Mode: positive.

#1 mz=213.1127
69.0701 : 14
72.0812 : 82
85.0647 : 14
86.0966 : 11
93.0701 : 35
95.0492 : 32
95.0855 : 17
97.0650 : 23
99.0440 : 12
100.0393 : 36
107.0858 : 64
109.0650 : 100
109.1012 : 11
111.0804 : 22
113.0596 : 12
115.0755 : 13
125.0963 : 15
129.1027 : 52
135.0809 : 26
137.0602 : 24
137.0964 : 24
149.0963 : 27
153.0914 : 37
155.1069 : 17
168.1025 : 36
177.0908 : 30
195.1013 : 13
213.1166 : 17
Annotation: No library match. No formula scored well. Precursor loses H2O to 195.1013, 2 H2O to 177.0908, C2H4O2 to 153.0914, CH2O2 + H2O to 149.0963. By mass alone: 155.1069 C9H15O2+, 149.0963 C10H13O+, 137.0964 C9H13O+, 135.0809 C9H11O+, 125.0963 C8H13O+, 115.0755 C6H11O2+, 109.1012 C8H13+, 109.0650 C7H9O+, 107.0858 C8H11+, 97.0650 C6H9O+, 95.0855 C7H11+, 95.0492 C6H7O+, 93.0701 C7H9+, 72.0812 C4H10N+, 69.0701 C5H9+. RT 154 s.

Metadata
Species: Homo sapiens
Acquired on: Q Exactive
Preparation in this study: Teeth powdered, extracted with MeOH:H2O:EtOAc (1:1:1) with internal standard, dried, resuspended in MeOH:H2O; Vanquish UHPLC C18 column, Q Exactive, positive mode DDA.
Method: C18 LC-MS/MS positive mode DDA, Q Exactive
Material: tooth crown (enamel and dentin)
Treatment: peroxymonosulfate bleaching
Data set: phase 3 300 human teeth samples
Repository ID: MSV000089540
